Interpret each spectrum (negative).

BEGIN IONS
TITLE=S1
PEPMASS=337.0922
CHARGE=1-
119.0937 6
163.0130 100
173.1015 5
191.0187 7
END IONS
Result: The ion is C16H17O8-. This scan alone may not settle the call. Much of the strong signal is not assigned to this ion. Elutes at 18.4 min. Energy setting: 35.

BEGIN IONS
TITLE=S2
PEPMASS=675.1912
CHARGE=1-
326.8798 4
337.0948 100 C16H17O8-
483.1304 9 C25H23O10-
501.2192 35
502.1296 14
655.0389 4
666.2912 11
END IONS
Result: [2M-H]- of C16H18O8; a weak lead is O=C(C=Cc1ccc(O)cc1)OC1CC(O)(C(=O)O)CC(O)C1O or something close to it. This ion alone may not settle the call. Confidence 0.57. Elutes at 18.4 min. Energy setting: 35.

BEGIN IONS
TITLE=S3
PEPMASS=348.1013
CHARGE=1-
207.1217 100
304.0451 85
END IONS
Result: Ion formula probably C16H18N3O4S-. This scan alone may not settle the call. Much of the strong signal is not assigned to this ion. Elutes at 18.1 min. Energy setting: 35.

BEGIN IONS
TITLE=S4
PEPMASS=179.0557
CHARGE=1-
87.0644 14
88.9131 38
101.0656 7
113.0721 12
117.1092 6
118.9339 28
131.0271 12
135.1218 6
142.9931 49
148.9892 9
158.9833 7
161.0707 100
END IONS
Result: Ion formula probably C6H11O6-. This ion alone may not settle the call. Much of the strong signal is not assigned to this ion. Elutes at 18.3 min. Energy setting: 35.

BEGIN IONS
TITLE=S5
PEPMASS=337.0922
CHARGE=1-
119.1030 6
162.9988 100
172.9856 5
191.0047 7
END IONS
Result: The ion is C16H17O8-. This scan alone may not settle the call. Much of the strong signal is not assigned to this ion. Elutes at 18.5 min. Energy setting: 35.

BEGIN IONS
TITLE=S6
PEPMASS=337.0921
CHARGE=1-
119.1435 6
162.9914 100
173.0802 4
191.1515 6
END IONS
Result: The ion is C16H17O8-. This scan alone may not settle the call. Much of the strong signal is not assigned to this ion. Elutes at 18.4 min. Energy setting: 35.

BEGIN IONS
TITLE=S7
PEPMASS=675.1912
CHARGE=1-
327.0655 5 C21H11O4-
337.0573 100 C15H13O9-
501.0619 7
END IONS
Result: [2M-H]- of C16H18O8; a weak lead is O=C(C=Cc1ccc(O)cc1)OC1CC(O)(C(=O)O)CC(O)C1O or something close to it. This ion alone may not settle the call. Confidence 0.57. Elutes at 18.4 min. Energy setting: 35.

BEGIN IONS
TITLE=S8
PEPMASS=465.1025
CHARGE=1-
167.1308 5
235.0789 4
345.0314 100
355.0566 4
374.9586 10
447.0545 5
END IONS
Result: Ion formula probably C21H21O12-. This scan alone may not settle the call. Much of the strong signal is not assigned to this ion. Elutes at 18.4 min. Energy setting: 35.

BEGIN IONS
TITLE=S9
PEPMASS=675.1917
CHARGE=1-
327.2266 12
337.1097 100 C20H17O5-
338.0635 4
439.0422 4
501.1230 31 C21H25O14-
502.2727 8
586.1821 4
631.8657 4
653.4788 8
657.4761 14
666.2701 11
END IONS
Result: [2M-H]- of C16H18O8; a weak lead is O=C(C=Cc1ccc(O)cc1)OC1CC(O)(C(=O)O)CC(O)C1O or something close to it. This ion alone may not settle the call. Confidence 0.57. Elutes at 18.5 min. Energy setting: 35.

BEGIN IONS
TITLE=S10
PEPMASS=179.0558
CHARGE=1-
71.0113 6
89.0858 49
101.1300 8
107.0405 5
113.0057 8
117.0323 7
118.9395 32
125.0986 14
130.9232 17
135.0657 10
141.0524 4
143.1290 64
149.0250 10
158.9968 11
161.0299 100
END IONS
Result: Ion formula probably C6H11O6-. This ion alone may not settle the call. Much of the strong signal is not assigned to this ion. Elutes at 18.2 min. Energy setting: 35.

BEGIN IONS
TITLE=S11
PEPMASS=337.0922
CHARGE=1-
119.0680 5
120.0381 5
163.0749 93 C10H11O2-
164.0284 100
173.0374 6
174.0927 4
191.1092 10 C12H15O2-
192.1001 7
END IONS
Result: [M-H]- of C16H18O8; a weak lead is O=C(C=Cc1ccc(O)cc1)OC1CC(O)(C(=O)O)CC(O)C1O or something close to it. This scan alone may not settle the call. Confidence 0.59. Elutes at 18.5 min. Energy setting: 35.
Structure candidates for C16H18O8 [M-H]-, most likely first: 0.29 O=C(C=Cc1ccc(O)cc1)OC1CC(O)(C(=O)O)CC(O)C1O; 0.71 other

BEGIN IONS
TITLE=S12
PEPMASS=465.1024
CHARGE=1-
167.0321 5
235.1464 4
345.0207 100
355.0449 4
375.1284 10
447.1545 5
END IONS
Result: Ion formula probably C21H21O12-. This scan alone may not settle the call. Much of the strong signal is not assigned to this ion. Elutes at 18.4 min. Energy setting: 35.

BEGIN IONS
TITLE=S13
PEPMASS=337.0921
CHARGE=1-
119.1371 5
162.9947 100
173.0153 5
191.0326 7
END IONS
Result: The ion is C16H17O8-. This scan alone may not settle the call. Much of the strong signal is not assigned to this ion. Elutes at 18.4 min. Energy setting: 35.

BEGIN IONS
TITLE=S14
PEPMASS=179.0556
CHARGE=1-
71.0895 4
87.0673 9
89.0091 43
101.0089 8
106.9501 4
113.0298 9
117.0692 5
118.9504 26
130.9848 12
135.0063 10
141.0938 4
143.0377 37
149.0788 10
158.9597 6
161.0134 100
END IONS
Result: Ion formula probably C6H11O6-. This ion alone may not settle the call. Much of the strong signal is not assigned to this ion. Elutes at 18.2 min. Energy setting: 35.

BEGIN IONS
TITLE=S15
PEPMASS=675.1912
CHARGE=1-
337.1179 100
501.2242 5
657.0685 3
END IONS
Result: The ion is C32H35O16-. This ion alone may not settle the call. Much of the strong signal is not assigned to this ion. Elutes at 18.4 min. Energy setting: 35.

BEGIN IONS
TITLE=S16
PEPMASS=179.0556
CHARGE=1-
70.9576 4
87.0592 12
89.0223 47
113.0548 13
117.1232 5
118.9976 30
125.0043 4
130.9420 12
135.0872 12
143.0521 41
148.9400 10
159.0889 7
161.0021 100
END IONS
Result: Ion formula probably C6H11O6-. This ion alone may not settle the call. Much of the strong signal is not assigned to this ion. Elutes at 18.1 min. Energy setting: 35.

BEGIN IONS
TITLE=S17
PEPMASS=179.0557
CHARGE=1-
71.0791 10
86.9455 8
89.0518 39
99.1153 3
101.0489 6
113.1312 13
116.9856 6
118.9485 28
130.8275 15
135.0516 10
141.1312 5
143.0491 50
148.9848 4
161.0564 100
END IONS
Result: Ion formula probably C6H11O6-. This ion alone may not settle the call. Much of the strong signal is not assigned to this ion. Elutes at 18.1 min. Energy setting: 35.

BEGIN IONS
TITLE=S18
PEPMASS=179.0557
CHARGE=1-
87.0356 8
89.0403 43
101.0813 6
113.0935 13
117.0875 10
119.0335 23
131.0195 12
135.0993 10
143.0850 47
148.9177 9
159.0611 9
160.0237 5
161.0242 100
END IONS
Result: Ion formula probably C6H11O6-. This ion alone may not settle the call. Much of the strong signal is not assigned to this ion. Elutes at 18.3 min. Energy setting: 35.

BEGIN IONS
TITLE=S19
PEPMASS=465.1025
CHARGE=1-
167.0866 5 C13H11-
235.1377 5
345.0463 100 C13H13O11-
355.0635 4
375.0506 10 C21H11O7- (H10O5 lost)
446.9917 4
END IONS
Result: Tentatively O=C1c2c(cc(O)c(C3OC(CO)C(O)C(O)C3O)c2O)OC(c2ccc(O)c(O)c2)C1O (C21H22O12, [M-H]-). This scan alone may not settle the call. Confidence 0.57. Elutes at 18.4 min. Energy setting: 35.
Structure candidates for C21H22O12 [M-H]-, most likely first: 0.57 O=C1c2c(cc(O)c(C3OC(CO)C(O)C(O)C3O)c2O)OC(c2ccc(O)c(O)c2)C1O; 0.43 other

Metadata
Listed for the study as a whole: Jatropha curcas, blank sample
Acquired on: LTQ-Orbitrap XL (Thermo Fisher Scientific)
Run details: tissue: fruit; organism: Jatropha curcas; dev stage: stage 2; isolate: KDRI2022_SE15_JC0002
Study: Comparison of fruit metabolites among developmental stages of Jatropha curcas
